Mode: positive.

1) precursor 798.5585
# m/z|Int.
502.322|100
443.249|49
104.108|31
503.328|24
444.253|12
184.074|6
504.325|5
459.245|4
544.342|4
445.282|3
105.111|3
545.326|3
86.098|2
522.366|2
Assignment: Best ion formula, uncertain: C44H81NO9P+. This spectrum alone may not be enough to confirm it. Retention 6.8 min.

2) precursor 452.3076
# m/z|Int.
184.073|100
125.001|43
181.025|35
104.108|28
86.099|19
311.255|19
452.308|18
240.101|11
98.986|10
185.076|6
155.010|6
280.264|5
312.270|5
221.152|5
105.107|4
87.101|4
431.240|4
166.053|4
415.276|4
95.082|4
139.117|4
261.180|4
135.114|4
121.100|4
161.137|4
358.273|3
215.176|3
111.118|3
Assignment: Best ion formula, uncertain: C22H47NO6P+. A better scan would help confirm this. Confidence 0.73. Retention 6.2 min.
Peak assignments: 452.308 = C22H47NO6P+ precursor; 280.264 = C18H34NO+; 221.152 = C14H21O2+; 184.073 = C5H15NO4P+; 181.025 = C5H10O5P+; 155.010 = C3H8O5P+

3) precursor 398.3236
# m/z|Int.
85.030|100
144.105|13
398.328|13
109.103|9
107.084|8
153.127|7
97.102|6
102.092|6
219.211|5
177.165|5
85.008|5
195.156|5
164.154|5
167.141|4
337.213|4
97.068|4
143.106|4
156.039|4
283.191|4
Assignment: The ion is C23H44NO4+. Much of the strong signal is not assigned to this ion. Retention 6.7 min.

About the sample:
Organism: Mus musculus
MS platform: maXis 4G
Treatment: vehicle
Material: duodenum
Extract: methanol-water (7:3)
Dataset: Bile acids gavage experiment
